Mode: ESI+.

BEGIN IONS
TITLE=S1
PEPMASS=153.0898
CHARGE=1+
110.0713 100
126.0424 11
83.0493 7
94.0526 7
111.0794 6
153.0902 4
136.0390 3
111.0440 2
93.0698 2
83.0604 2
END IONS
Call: C9H13O2+; most likely C9H12O2 as [M+H]+. No structure assigned. Retention 0.4 min.

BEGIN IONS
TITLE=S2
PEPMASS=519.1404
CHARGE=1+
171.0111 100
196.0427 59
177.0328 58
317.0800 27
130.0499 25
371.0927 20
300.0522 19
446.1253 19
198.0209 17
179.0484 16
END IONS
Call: C19H27N4O11S+; most likely C19H26N4O11S as [M+H]+. No structure assigned. Retention 0.5 min.
Peak formulas, by exact mass: m/z 130.0499 C5H8NO3+; m/z 171.0111 C7H7O3S+; m/z 196.0427 C9H10NO2S+; m/z 198.0209 C6H6N4O2S+•; m/z 317.0800 C12H17N2O6S+; m/z 371.0927 C18H17N3O4S+•

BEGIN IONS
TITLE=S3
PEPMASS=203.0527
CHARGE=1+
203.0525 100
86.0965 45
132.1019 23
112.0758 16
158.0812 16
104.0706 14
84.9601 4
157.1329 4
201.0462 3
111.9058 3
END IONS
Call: Formula: undetermined. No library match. Retention 0.5 min.

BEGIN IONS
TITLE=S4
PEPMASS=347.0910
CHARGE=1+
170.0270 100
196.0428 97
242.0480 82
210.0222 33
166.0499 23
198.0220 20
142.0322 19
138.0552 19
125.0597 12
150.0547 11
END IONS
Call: C13H19N2O7S+; most likely C13H18N2O7S as [M+H]+. No structure assigned. Retention 0.5 min.
Peak formulas, by exact mass: m/z 125.0597 C7H9O2+; m/z 138.0552 C7H8NO2+; m/z 142.0322 C6H8NOS+; m/z 150.0547 C8H8NO2+ (C5H11NO5S lost); m/z 166.0499 C8H8NO3+ (C5H11NO4S lost); m/z 170.0270 C7H8NO2S+ (C6H11NO5 lost); m/z 196.0428 C9H10NO2S+ (C4H9NO5 lost); m/z 198.0220 C8H8NO3S+ (C5H11NO4 lost); m/z 210.0222 C9H8NO3S+ (C4H11NO4 lost); m/z 242.0480 C10H12NO4S+ (C3H7NO3 lost)

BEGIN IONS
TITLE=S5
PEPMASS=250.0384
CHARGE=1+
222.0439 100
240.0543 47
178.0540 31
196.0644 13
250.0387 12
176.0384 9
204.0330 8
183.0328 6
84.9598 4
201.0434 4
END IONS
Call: Reads as calcium adduct ion (CaC10H12NO4+). Retention 0.5 min.

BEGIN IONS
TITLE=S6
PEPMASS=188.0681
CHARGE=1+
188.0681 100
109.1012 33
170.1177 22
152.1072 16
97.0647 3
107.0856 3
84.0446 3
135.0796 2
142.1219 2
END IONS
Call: Ion formula C9H11NNaO2+; adduct and structure open. Another ion of the same compound would help confirm this. Retention 0.5 min.

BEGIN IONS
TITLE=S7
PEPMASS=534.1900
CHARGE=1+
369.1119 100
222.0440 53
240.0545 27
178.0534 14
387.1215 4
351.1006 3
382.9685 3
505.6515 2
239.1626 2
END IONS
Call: Ranked ion formulas (unconfirmed): C25H32N3O8S+ 0.16. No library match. Retention 0.5 min.

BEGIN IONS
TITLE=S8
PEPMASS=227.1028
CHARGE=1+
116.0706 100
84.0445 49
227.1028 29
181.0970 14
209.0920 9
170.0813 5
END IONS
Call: Tentatively PyroGlu-Pro, O=C1CCC(C(=O)N2CCCC2C(=O)O)N1 or a related isomer (C10H14N2O4, [M+H]+). Retention 0.6 min.
Peak formulas, by exact mass: m/z 84.0445 C4H6NO+ (C6H9NO3 lost); m/z 116.0706 C5H10NO2+ (C5H5NO2 lost); m/z 170.0813 C8H12NO3+ (C2H3NO lost); m/z 181.0970 C9H13N2O2+ (CH2O2 lost); m/z 209.0920 C10H13N2O3+ (H2O lost); m/z 227.1028 C10H15N2O4+ precursor
Candidates for C10H14N2O4 [M+H]+, with the chance of each: PyroGlu-Pro, O=C1CCC(C(=O)N2CCCC2C(=O)O)N1, p=0.53; CC1=NC(C(=O)N2CCCC2C(=O)O)CO1, p=0.05; Cyclo(Pro-Glu), O=C(O)CCC1NC(=O)C2CCCN2C1=O, p=0.03; none of these, p=0.39

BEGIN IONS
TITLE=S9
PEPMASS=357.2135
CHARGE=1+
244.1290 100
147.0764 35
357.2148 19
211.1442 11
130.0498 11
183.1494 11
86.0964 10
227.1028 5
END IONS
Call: Tentatively Ile-Pro-Gln, CCC(C)C(N)C(=O)N1CCCC1C(=O)NC(CCC(N)=O)C(=O)O or a related isomer (C16H28N4O5, [M+H]+). Retention 0.6 min.
Peak formulas, by exact mass: m/z 86.0964 C5H12N+; m/z 130.0498 C5H8NO3+; m/z 147.0764 C5H11N2O3+; m/z 183.1494 C10H19N2O+ (C6H10N2O4 lost); m/z 211.1442 C11H19N2O2+ (C5H10N2O3 lost); m/z 227.1028 C10H15N2O4+ (C6H14N2O lost); m/z 244.1290 C10H18N3O4+ (C6H11NO lost); m/z 357.2148 C16H29N4O5+ precursor
Candidates for C16H28N4O5 [M+H]+, with the chance of each: Ile-Pro-Gln, CCC(C)C(N)C(=O)N1CCCC1C(=O)NC(CCC(N)=O)C(=O)O, p=0.26; Leu-Pro-Gln, CC(C)CC(N)C(=O)N1CCCC1C(=O)NC(CCC(N)=O)C(=O)O, p=0.15; none of these, p=0.59

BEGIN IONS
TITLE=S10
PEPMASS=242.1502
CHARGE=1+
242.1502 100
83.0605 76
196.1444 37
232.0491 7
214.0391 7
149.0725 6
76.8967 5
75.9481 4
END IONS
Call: Ion formula probably C11H20N3O3+. Retention 0.6 min.
Peak formulas, by exact mass: m/z 83.0605 C4H7N2+ (C7H13NO3 lost); m/z 196.1444 C10H18N3O+ (CH2O2 lost); m/z 242.1502 C11H20N3O3+ precursor
Candidates for C11H19N3O3 [M+H]+, with the chance of each: leuhistin, CC(C)CC(N)C(O)(Cc1c[nH]cn1)C(=O)O, p=0.20; none of these, p=0.80

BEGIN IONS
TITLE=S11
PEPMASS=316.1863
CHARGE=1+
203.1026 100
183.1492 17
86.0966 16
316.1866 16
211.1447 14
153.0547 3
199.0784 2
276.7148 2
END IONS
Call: Tentatively Ile-Pro-Ser, CCC(C)C(N)C(=O)N1CCCC1C(=O)NC(CO)C(=O)O or a related isomer (C14H25N3O5, [M+H]+). Class: Polypeptides. Retention 0.6 min.
Peak formulas, by exact mass: m/z 86.0966 C5H12N+; m/z 183.1492 C10H19N2O+ (C4H7NO4 lost); m/z 203.1026 C8H15N2O4+ (C6H11NO lost); m/z 211.1447 C11H19N2O2+ (C3H7NO3 lost); m/z 316.1866 C14H26N3O5+ precursor
Candidates for C14H25N3O5 [M+H]+, with the chance of each: Ile-Pro-Ser, CCC(C)C(N)C(=O)N1CCCC1C(=O)NC(CO)C(=O)O, p=0.25; Leu-Pro-Ser, CC(C)CC(N)C(=O)N1CCCC1C(=O)NC(CO)C(=O)O, p=0.20; none of these, p=0.55

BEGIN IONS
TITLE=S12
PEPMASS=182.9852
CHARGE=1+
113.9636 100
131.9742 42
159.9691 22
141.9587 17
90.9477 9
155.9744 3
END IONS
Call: Likely inorganic or metal-containing ion. Retention 0.6 min.

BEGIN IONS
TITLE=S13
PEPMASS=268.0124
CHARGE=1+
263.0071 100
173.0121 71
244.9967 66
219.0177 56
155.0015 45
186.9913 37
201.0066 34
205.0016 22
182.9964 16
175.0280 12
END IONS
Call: Likely metal adduct ion. Retention 0.6 min.

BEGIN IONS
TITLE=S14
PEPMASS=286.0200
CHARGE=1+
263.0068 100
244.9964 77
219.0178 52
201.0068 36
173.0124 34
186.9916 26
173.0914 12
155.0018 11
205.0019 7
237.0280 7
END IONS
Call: Formula: undetermined. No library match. Retention 0.7 min.

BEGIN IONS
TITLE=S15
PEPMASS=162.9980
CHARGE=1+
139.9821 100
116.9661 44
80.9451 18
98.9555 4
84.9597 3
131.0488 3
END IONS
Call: Likely inorganic or metal-containing ion. Retention 0.7 min.

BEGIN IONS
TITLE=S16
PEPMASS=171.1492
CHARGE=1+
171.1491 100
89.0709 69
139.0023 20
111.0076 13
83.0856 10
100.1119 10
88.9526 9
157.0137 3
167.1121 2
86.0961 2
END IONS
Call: C9H19N2O+; most likely C9H18N2O as [M+H]+. No structure assigned. This scan alone may not settle the call. Retention 0.7 min.
Peak formulas, by exact mass: m/z 83.0856 C6H11+ (C3H8N2O lost); m/z 89.0709 C3H9N2O+ (C6H10 lost); m/z 100.1119 C6H14N+ (C3H5NO lost); m/z 171.1491 C9H19N2O+ precursor
Candidates for C9H18N2O [M+H]+, with the chance of each: 2-amino-N-cyclohexylpropanamide, CC(N)C(=O)NC1CCCCC1, p=0.07; 1-Cyclohexyl-3-ethylurea, CCNC(=O)NC1CCCCC1, p=0.04; none of these, p=0.89

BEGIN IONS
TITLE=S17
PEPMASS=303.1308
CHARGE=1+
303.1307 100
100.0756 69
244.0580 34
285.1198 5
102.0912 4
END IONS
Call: Ion formula probably C14H20N2NaO4+. This scan alone may not settle the call. Retention 0.7 min.
Peak formulas, by exact mass: m/z 100.0756 C5H10NO+; m/z 102.0912 C5H12NO+; m/z 244.0580 C11H11NNaO4+ (C3H9N lost); m/z 285.1198 C14H18N2NaO3+ (H2O lost); m/z 303.1307 C14H20N2NaO4+ precursor

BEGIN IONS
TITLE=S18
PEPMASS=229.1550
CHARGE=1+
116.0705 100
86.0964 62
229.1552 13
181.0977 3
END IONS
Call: Ion formula probably C11H21N2O3+. Class: Carboxylic acids and derivatives. Possibly formed in the source. Retention 0.8 min.
Peak formulas, by exact mass: m/z 86.0964 C5H12N+ (C6H9NO3 lost); m/z 116.0705 C5H10NO2+ (C6H11NO lost); m/z 229.1552 C11H21N2O3+ precursor

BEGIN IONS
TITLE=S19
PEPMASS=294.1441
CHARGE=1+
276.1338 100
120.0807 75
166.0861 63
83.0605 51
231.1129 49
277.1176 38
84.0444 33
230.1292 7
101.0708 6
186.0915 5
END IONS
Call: Tentatively Gln-Phe, NC(=O)CCC(N)C(=O)NC(Cc1ccccc1)C(=O)O or a related isomer (C14H19N3O4, [M+H]+). Class: Carboxylic acids and derivatives. Retention 1.0 min.
Peak formulas, by exact mass: m/z 83.0605 C4H7N2+; m/z 84.0444 C4H6NO+; m/z 101.0708 C4H9N2O+ (C10H11NO3 lost); m/z 120.0807 C8H10N+ (C6H10N2O4 lost); m/z 166.0861 C9H12NO2+ (C5H8N2O2 lost); m/z 186.0915 C12H12NO+ (C2H8N2O3 lost); m/z 230.1292 C13H16N3O+ (CH2O2 + H2O lost); m/z 231.1129 C13H15N2O2+ (CH5NO2 lost); m/z 276.1338 C14H18N3O3+ (H2O lost); m/z 277.1176 C14H17N2O4+ (NH3 lost)
Candidates for C14H19N3O4 [M+H]+, with the chance of each: Gln-Phe, NC(=O)CCC(N)C(=O)NC(Cc1ccccc1)C(=O)O, p=0.70; none of these, p=0.30

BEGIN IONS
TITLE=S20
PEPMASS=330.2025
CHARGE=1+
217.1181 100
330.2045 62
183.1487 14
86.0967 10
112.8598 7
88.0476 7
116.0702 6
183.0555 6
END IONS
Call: Ranked ion formulas (unconfirmed): C15H28N3O5+ 0.65. Top candidate: [M+H]+ of C15H27N3O5. Assuming C15H28N3O5+: assigned ions: 217.1181 C9H17N2O4+, 183.1487 C10H19N2O+, 116.0702 C5H10NO2+, 86.0967 C5H12N+. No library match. Retention 1.0 min.

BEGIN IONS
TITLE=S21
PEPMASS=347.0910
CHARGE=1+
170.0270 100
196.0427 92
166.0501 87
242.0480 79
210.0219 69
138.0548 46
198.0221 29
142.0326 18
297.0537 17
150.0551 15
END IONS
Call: C13H19N2O7S+; most likely C13H18N2O7S as [M+H]+. No structure assigned. Retention 1.0 min.
Peak formulas, by exact mass: m/z 138.0548 C7H8NO2+; m/z 142.0326 C6H8NOS+; m/z 150.0551 C8H8NO2+ (C5H11NO5S lost); m/z 166.0501 C8H8NO3+ (C5H11NO4S lost); m/z 170.0270 C7H8NO2S+ (C6H11NO5 lost); m/z 196.0427 C9H10NO2S+ (C4H9NO5 lost); m/z 198.0221 C8H8NO3S+ (C5H11NO4 lost); m/z 210.0219 C9H8NO3S+ (C4H11NO4 lost); m/z 242.0480 C10H12NO4S+ (C3H7NO3 lost); m/z 297.0537 C12H13N2O5S+ (CH6O2 lost)

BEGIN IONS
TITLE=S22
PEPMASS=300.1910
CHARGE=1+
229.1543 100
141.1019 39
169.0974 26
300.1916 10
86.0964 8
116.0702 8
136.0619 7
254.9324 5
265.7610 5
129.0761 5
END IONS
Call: Tentatively Ala-Pro-Ile, CCC(C)C(NC(=O)C1CCCN1C(=O)C(C)N)C(=O)O or a related isomer (C14H25N3O4, [M+H]+). Retention 1.0 min.
Peak formulas, by exact mass: m/z 86.0964 C5H12N+; m/z 116.0702 C5H10NO2+ (C9H16N2O2 lost); m/z 141.1019 C7H13N2O+ (C7H13NO3 lost); m/z 169.0974 C8H13N2O2+ (C6H13NO2 lost); m/z 229.1543 C11H21N2O3+ (C3H5NO lost); m/z 300.1916 C14H26N3O4+ precursor
Candidates for C14H25N3O4 [M+H]+, with the chance of each: Ala-Pro-Ile, CCC(C)C(NC(=O)C1CCCN1C(=O)C(C)N)C(=O)O, p=0.29; Ala-Ile-Pro, CCC(C)C(NC(=O)C(C)N)C(=O)N1CCCC1C(=O)O, p=0.09; Ala-Pro-Leu, CC(C)CC(NC(=O)C1CCCN1C(=O)C(C)N)C(=O)O, p=0.06; Ala-Leu-Pro, CC(C)CC(NC(=O)C(C)N)C(=O)N1CCCC1C(=O)O, p=0.04; none of these, p=0.52

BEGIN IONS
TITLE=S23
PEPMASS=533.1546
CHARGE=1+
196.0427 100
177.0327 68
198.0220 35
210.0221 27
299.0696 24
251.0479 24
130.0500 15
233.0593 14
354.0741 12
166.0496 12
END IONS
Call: C20H29N4O11S+; most likely C20H28N4O11S as [M+H]+. No structure assigned. Class: Carboxylic acids and derivatives. Retention 1.1 min.
Peak formulas, by exact mass: m/z 130.0500 C5H8NO3+; m/z 166.0496 C8H8NO3+; m/z 196.0427 C9H10NO2S+; m/z 198.0220 C8H8NO3S+; m/z 210.0221 C9H8NO3S+; m/z 299.0696 C12H15N2O5S+; m/z 354.0741 C14H16N3O6S+ (C6H13NO5 lost)

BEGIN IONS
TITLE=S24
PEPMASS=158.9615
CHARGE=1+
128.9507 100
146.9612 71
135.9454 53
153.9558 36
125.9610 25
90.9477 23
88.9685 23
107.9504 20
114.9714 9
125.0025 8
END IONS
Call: Likely inorganic or metal-containing ion. Retention 1.1 min.

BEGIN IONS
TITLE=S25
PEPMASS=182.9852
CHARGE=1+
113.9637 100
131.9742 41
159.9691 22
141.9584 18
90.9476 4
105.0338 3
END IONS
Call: Likely inorganic or metal-containing ion. Retention 1.3 min.

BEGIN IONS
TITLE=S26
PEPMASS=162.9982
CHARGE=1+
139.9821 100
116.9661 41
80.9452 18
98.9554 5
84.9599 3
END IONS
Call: Likely inorganic or metal-containing ion. Retention 1.3 min.

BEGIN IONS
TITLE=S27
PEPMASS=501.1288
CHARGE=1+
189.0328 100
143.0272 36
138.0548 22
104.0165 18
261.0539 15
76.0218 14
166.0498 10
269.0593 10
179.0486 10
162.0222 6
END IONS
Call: Ion formula probably C19H25N4O10S+. Retention 1.3 min.
Peak formulas, by exact mass: m/z 76.0218 C2H6NS+; m/z 104.0165 C3H6NOS+; m/z 138.0548 C7H8NO2+; m/z 143.0272 C5H7N2OS+; m/z 162.0222 C5H8NO3S+; m/z 166.0498 C8H8NO3+

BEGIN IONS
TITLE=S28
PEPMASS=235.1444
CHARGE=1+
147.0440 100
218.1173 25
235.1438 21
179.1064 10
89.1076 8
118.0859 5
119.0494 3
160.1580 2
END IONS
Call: [M+H]+ of C13H18N2O2, probably Coumaroyl putrescin, NCCCCNC(=O)C=Cc1ccc(O)cc1. Retention 1.4 min.
Peak formulas, by exact mass: m/z 89.1076 C4H13N2+ (piece *NCCCCN); m/z 118.0859 C5H12NO2+ (C8H7N lost); m/z 147.0440 C9H7O2+ coumaroyl acylium; m/z 179.1064 C11H15O2+ (C2H4N2 lost); m/z 218.1173 C13H16NO2+ (NH3 lost); m/z 235.1438 C13H19N2O2+ precursor
Candidates for C13H18N2O2 [M+H]+, with the chance of each: Coumaroyl putrescin, NCCCCNC(=O)C=Cc1ccc(O)cc1, p=0.88; none of these, p=0.12

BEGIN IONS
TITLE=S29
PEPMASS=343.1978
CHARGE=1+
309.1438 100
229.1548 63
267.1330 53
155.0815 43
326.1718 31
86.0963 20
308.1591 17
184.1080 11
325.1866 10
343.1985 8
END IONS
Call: Ion formula probably C15H27N4O5+. Retention 1.4 min.
Peak formulas, by exact mass: m/z 86.0963 C5H12N+; m/z 155.0815 C7H11N2O2+ (C8H16N2O3 lost); m/z 184.1080 C8H14N3O2+ (C7H13NO3 lost); m/z 229.1548 C11H21N2O3+ (C4H6N2O2 lost); m/z 267.1330 C13H19N2O4+ (C2H8N2O lost); m/z 308.1591 C15H22N3O4+ (H2O + NH3 lost); m/z 325.1866 C15H25N4O4+ (H2O lost); m/z 326.1718 C15H24N3O5+ (NH3 lost); m/z 343.1985 C15H27N4O5+ precursor

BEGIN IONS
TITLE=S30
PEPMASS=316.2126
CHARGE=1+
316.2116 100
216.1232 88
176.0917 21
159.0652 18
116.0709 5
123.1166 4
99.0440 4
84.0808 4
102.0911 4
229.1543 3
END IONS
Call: [M+H]+ of C16H29NO5; best candidate, uncertain: COC(=O)CCC(=O)OCCN1C(C)(C)CC(O)CC1(C)C. Retention 1.4 min.
Peak formulas, by exact mass: m/z 84.0808 C5H10N+; m/z 99.0440 C5H7O2+; m/z 102.0911 C5H12NO+; m/z 116.0709 C5H10NO2+; m/z 123.1166 C9H15+ (C7H15NO5 lost); m/z 159.0652 C7H11O4+ (C9H19NO lost); m/z 176.0917 C7H14NO4+ (C9H16O lost); m/z 216.1232 C10H18NO4+ (C6H12O lost); m/z 316.2116 C16H30NO5+ precursor
Candidates for C16H29NO5 [M+H]+, with the chance of each: COC(=O)CCC(=O)OCCN1C(C)(C)CC(O)CC1(C)C, p=0.66; C=C(CC(=O)OC)OOCCN1C(C)(C)CC(O)CC1(C)C, p=0.06; COC(=O)CCC(=O)OCCN1C(C)(C)CCC(O)C1(C)C, p=0.03; none of these, p=0.25

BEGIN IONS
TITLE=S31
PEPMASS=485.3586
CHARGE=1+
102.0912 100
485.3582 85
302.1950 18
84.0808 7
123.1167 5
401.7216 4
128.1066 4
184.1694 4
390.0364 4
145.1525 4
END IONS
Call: [M+H]+ of C26H48N2O6, probably CC1(C)CC(OC(=O)CCC(=O)OC2CC(C)(C)N(CCO)C(C)(C)C2)CC(C)(C)N1CCO. Class: Piperidines. Retention 1.5 min.
Peak formulas, by exact mass: m/z 84.0808 C5H10N+ tetrahydropyridinium (piperidine type); m/z 102.0912 C5H12NO+; m/z 123.1167 C9H15+; m/z 128.1066 C7H14NO+; m/z 184.1694 C11H22NO+ (piece *C1CC(C)(C)N(CCO)C(C)(C)C1); m/z 302.1950 C15H28NO5+ (piece *OC(=O)CCC(=O)OC1CC(C)(C)N(CCO)C(C)(C)C1); m/z 485.3582 C26H49N2O6+ precursor
Candidates for C26H48N2O6 [M+H]+, with the chance of each: CC1(C)CC(OC(=O)CCC(=O)OC2CC(C)(C)N(CCO)C(C)(C)C2)CC(C)(C)N1CCO, p=0.72; CCON1C(C)(C)CC(OC(=O)CCC(=O)OC2CC(C)(C)N(OCC)C(C)(C)C2)CC1(C)C, p=0.04; none of these, p=0.24

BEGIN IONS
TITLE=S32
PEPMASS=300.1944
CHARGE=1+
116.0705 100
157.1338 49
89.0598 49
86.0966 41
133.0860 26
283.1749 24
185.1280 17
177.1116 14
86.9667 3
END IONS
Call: C14H26N3O4+; most likely C14H25N3O4 as [M+H]+. No structure assigned. Retention 1.5 min.
Peak formulas, by exact mass: m/z 86.0966 C5H12N+; m/z 116.0705 C5H10NO2+ (C9H16N2O2 lost); m/z 157.1338 C8H17N2O+ (C6H9NO3 lost); m/z 185.1280 C9H17N2O2+ (C5H9NO2 lost)
Candidates for C14H25N3O4 [M+H]+, with the chance of each: Leu-Ala-Pro, CC(C)CC(N)C(=O)NC(C)C(=O)N1CCCC1C(=O)O, p=0.08; Ala-Ile-Pro, CCC(C)C(NC(=O)C(C)N)C(=O)N1CCCC1C(=O)O, p=0.05; Ile-Ala-Pro, CCC(C)C(N)C(=O)NC(C)C(=O)N1CCCC1C(=O)O, p=0.04; none of these, p=0.83

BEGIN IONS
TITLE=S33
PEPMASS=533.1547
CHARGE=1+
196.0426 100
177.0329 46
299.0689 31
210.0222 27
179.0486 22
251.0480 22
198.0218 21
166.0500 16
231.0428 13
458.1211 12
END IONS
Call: C20H29N4O11S+; most likely C20H28N4O11S as [M+H]+. No structure assigned. Retention 1.6 min.
Peak formulas, by exact mass: m/z 166.0500 C8H8NO3+; m/z 196.0426 C9H10NO2S+; m/z 198.0218 C8H8NO3S+; m/z 210.0222 C9H8NO3S+; m/z 231.0428 C8H11N2O4S+; m/z 299.0689 C12H15N2O5S+; m/z 458.1211 C18H24N3O9S+ (C2H5NO2 lost)

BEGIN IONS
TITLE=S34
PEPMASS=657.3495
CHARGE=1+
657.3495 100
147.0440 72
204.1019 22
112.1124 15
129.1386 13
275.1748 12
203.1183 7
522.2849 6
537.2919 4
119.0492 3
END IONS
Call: Ion formula probably C34H49N4O9+. Retention 1.6 min.
Peak formulas, by exact mass: m/z 112.1124 C7H14N+; m/z 119.0492 C8H7O+; m/z 129.1386 C7H17N2+; m/z 147.0440 C9H7O2+; m/z 203.1183 C12H15N2O+; m/z 204.1019 C12H14NO2+; m/z 275.1748 C16H23N2O2+; m/z 522.2849 C31H40NO6+ (C3H9N3O3 lost); m/z 537.2919 C26H41N4O8+ (C8H8O lost); m/z 657.3495 C34H49N4O9+ precursor
Candidates for C34H48N4O9 [M+H]+, with the chance of each: O=C1CC(c2ccc(O)cc2)NCCCNCCCCN(C(=O)C=Cc2ccc(OC3OC(CO)C(O)C(O)C3O)cc2)CCCN1 (in silico), p=0.11; O=C1CC(c2ccc(OC3OC(CO)C(O)C(O)C3O)cc2)NCCCNCCCCN(C(=O)C=Cc2ccc(O)cc2)CCCN1 (in silico), p=0.03; none of these, p=0.86

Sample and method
Organism or sample type: Zea mays, Bacillus subtilis
MS platform: Q-Exactive
Preparation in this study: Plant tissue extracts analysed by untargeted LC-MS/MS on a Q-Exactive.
Material: root
Time: time point T4
Study: Corn Time Laps II
Keywords: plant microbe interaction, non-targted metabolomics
